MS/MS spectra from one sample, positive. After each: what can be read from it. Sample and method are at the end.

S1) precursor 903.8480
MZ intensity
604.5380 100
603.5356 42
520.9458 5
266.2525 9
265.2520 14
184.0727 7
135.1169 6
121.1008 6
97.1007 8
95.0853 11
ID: Tentative composition C57H111N2O5+. This ion alone may not settle the call. RT 4340 s.

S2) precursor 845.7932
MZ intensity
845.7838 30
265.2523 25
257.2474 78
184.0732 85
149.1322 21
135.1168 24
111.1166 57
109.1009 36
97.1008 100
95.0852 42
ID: By mass alone: 149.1322 C11H17+, 135.1168 C10H15+, 111.1166 C8H15+, 109.1009 C8H13+, 97.1008 C7H13+, 95.0852 C7H11+. RT 4341 s.

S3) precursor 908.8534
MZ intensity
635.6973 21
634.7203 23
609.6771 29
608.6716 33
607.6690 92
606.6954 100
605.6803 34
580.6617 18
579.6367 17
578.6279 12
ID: Ion formula C57H112NO6+; adduct and structure open. What was isolated is the M+2 isotope of that ion. RT 4347 s.

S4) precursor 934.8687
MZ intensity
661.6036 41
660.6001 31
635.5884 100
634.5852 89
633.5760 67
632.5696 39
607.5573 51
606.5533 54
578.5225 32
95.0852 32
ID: Ion formula C59H114NO6+; adduct and structure open. What was isolated is the M+2 isotope of that ion. RT 4349 s.

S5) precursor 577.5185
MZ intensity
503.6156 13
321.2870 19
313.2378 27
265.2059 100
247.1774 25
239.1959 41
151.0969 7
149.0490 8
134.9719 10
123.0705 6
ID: Tentative composition C37H69O4+. A better scan would help confirm this. Much of the strong signal is not assigned to this ion. RT 4350 s.

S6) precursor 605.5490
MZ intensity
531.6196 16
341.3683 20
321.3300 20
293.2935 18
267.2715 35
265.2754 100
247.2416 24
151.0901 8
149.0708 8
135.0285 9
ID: Tentative composition C39H73O4+. Much of the strong signal is not assigned to this ion. RT 4351 s.

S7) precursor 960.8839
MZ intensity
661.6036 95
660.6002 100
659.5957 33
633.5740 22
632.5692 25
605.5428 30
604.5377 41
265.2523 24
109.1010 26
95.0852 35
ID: Ion formula C61H116NO6+; adduct and structure open. What was isolated is the M+2 isotope of that ion. RT 4351 s.

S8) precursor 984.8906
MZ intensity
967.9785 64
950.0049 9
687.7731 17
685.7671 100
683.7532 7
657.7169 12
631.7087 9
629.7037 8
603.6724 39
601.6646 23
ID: Ion formula C63H118NO6+; adduct and structure open. A better scan would help confirm this. RT 4356 s.

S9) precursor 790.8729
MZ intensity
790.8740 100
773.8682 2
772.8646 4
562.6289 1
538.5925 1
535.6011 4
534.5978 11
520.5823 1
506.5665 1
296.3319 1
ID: [M+H]+ of C54H111NO; a weak lead is N,N-dioctadecyloctadecan-1-amine oxide, CCCCCCCCCCCCCCCCCC[N+]([O-])(CCCCCCCCCCCCCCCCCC)CCCCCCCCCCCCCCCCCC or something close to it. RT 4356 s.
Ranked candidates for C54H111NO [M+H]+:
60% N,N-dioctadecyloctadecan-1-amine oxide, CCCCCCCCCCCCCCCCCC[N+]([O-])(CCCCCCCCCCCCCCCCCC)CCCCCCCCCCCCCCCCCC
40% none of these
Fragment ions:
296.3319 C20H42N+
506.5665 C35H72N+
520.5823 C36H74N+
534.5978 C37H76N+
538.5925 C36H76NO+
562.6289 C39H80N+
772.8646 C54H110N+ loss of H2O
790.8740 C54H112NO+ (precursor)

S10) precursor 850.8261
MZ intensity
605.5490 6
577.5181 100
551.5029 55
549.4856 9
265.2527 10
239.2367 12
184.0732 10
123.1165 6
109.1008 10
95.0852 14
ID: By mass alone: 123.1165 C9H15+, 109.1008 C8H13+, 95.0852 C7H11+. RT 4358 s.

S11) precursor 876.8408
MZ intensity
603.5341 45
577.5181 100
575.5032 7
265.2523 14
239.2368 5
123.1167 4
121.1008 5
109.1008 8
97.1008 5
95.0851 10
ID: By mass alone: 121.1008 C9H13+, 109.1008 C8H13+, 97.1008 C7H13+, 95.0851 C7H11+. RT 4360 s.

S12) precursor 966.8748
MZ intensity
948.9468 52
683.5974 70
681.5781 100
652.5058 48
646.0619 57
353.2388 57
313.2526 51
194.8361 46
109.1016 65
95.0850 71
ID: Tentative composition C63H114NO5+. What was isolated is the M+2 isotope of that ion. RT 4364 s.

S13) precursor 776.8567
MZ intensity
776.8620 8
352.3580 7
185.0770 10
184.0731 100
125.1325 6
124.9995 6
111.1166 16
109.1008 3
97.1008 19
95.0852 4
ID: By mass alone: 125.1325 C9H17+, 111.1166 C8H15+, 97.1008 C7H13+. RT 4370 s.

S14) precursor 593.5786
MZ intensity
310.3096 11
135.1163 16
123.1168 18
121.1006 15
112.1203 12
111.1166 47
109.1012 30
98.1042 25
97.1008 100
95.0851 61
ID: By mass alone: 135.1163 C10H15+, 123.1168 C9H15+, 121.1006 C9H13+, 111.1166 C8H15+, 109.1012 C8H13+, 97.1008 C7H13+, 95.0851 C7H11+. RT 4376 s.

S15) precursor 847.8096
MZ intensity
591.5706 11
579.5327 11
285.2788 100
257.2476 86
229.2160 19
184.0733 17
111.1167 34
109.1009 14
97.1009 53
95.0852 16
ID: Tentative composition C55H107O5+. RT 4376 s.
Fragment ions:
95.0852 C7H11+
97.1009 C7H13+
109.1009 C8H13+
111.1167 C8H15+
184.0733 C9H12O4+•
229.2160 C14H29O2+
257.2476 C16H33O2+
285.2788 C18H37O2+
579.5327 C37H71O4+
591.5706 C39H75O3+

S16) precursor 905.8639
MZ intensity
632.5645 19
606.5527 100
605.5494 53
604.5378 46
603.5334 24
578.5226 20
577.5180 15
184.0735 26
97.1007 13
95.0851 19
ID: Tentative composition C57H113N2O5+. This ion alone may not settle the call. RT 4378 s.

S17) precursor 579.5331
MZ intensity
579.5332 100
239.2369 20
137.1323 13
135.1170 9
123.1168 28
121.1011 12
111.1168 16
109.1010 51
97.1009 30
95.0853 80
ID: Tentative composition C37H71O4+. RT 4379 s.
Fragment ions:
95.0853 C7H11+
97.1009 C7H13+
109.1010 C8H13+
111.1168 C8H15+
121.1011 C9H13+
123.1168 C9H15+
135.1170 C10H15+
137.1323 C10H17+
239.2369 C16H31O+
579.5332 C37H71O4+ (precursor)

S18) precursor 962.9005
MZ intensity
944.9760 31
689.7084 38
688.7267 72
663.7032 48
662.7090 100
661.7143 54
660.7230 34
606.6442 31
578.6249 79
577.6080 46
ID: Tentative composition C61H118NO6+. What was isolated is the M+2 isotope of that ion. RT 4384 s.

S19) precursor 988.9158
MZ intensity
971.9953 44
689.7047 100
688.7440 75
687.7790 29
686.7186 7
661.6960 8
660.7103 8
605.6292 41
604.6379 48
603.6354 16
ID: Tentative composition C63H120NO6+. What was isolated is the M+2 isotope of that ion. RT 4385 s.

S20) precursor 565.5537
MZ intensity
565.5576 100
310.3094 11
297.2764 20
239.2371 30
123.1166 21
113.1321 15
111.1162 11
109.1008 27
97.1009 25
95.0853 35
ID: Tentative formulas, best first: C37H73O3+, score 0.78. The first would be C37H72O3 as [M+H]+. If C37H73O3+: assigned ions: 239.2371 C16H31O+, 123.1166 C9H15+, 113.1321 C8H17+, 111.1162 C8H15+, 109.1008 C8H13+, 97.1009 C7H13+, 95.0853 C7H11+. RT 4388 s.

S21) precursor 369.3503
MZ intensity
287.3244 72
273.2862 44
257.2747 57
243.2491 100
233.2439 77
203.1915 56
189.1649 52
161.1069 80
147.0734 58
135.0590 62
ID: Ion formula C27H45+; adduct and structure open. A better scan would help confirm this. Much of the strong signal is not assigned to this ion. RT 4393 s.

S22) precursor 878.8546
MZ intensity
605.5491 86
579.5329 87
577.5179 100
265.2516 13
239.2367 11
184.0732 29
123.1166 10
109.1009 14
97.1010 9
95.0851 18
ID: Tentative composition C56H112NO5+. A better scan would help confirm this. Much of the strong signal is not assigned to this ion. RT 4394 s.

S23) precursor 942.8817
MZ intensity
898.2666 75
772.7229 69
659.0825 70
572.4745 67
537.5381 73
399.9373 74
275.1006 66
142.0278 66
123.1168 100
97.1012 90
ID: Tentative composition C61H116NO5+. A better scan would help confirm this. RT 4396 s.

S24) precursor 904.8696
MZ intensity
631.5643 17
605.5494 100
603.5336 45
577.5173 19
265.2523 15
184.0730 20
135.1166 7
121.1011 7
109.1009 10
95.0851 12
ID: Tentative composition C58H114NO5+. RT 4398 s.
Fragment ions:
95.0851 C7H11+
109.1009 C8H13+
121.1011 C9H13+
135.1166 C10H15+
184.0730 C9H12O4+•
265.2523 C18H33O+
577.5173 C37H69O4+
605.5494 C39H73O4+

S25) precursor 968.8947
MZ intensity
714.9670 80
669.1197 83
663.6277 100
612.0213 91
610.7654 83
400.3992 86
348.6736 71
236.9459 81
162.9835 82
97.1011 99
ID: Tentative composition C63H118NO5+. A better scan would help confirm this. RT 4399 s.

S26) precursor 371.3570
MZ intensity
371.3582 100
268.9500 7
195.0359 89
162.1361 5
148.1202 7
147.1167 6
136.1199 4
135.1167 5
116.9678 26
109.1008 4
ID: By mass alone: 147.1167 C11H15+, 135.1167 C10H15+. RT 4403 s.

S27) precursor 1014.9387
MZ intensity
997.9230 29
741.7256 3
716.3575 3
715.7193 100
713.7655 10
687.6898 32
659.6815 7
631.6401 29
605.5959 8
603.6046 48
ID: Ion formula C65H124NO6+; adduct and structure open. Likely class: Glycerolipids. A better scan would help confirm this. RT 4413 s.
Fragment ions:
603.6046 C41H79O2+
631.6401 C43H83O2+

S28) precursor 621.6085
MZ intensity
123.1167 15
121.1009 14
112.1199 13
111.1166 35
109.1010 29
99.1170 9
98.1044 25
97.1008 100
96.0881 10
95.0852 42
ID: By mass alone: 123.1167 C9H15+, 121.1009 C9H13+, 111.1166 C8H15+, 109.1010 C8H13+, 99.1170 C7H15+, 97.1008 C7H13+, 95.0852 C7H11+. Tentative formulas, best first: C43H77N2+, score 0.11. RT 4414 s.

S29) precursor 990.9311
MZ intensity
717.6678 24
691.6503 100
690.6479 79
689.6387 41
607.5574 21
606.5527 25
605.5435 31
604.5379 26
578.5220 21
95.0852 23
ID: Tentative composition C63H122NO6+. What was isolated is the M+2 isotope of that ion. RT 4416 s.

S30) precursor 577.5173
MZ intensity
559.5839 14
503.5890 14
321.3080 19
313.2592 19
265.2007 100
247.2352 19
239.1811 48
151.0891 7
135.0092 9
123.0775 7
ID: Tentative composition C37H69O4+. A better scan would help confirm this. Much of the strong signal is not assigned to this ion. RT 4419 s.

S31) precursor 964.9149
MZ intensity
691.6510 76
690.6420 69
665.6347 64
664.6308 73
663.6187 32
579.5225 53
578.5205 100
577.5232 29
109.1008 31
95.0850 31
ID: Tentative composition C61H120NO6+. What was isolated is the M+2 isotope of that ion. RT 4423 s.

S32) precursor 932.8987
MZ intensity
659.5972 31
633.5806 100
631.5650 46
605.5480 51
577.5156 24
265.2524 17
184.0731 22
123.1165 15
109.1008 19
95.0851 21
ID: Tentative composition C60H118NO5+. RT 4425 s.
Fragment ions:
95.0851 C7H11+
109.1008 C8H13+
123.1165 C9H15+
184.0731 C9H12O4+•
265.2524 C18H33O+
605.5480 C39H73O4+
633.5806 C41H77O4+

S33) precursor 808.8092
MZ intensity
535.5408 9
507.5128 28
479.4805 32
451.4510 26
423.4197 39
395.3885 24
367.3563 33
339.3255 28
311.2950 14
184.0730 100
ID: Not annotated. RT 4426 s.

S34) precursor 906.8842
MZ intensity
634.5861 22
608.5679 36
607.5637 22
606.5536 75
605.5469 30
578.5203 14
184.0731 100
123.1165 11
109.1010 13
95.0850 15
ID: By mass alone: 123.1165 C9H15+, 109.1010 C8H13+, 95.0850 C7H11+. RT 4433 s.

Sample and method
Source: Homo sapiens
Acquired on: LTQ Orbitrap Velos
This injection: time: 7 hours; material: Calu-3 2B4 cells; method: lipidomics, positive mode; treatment: MERS-CoV delta16 mutant infection
Project: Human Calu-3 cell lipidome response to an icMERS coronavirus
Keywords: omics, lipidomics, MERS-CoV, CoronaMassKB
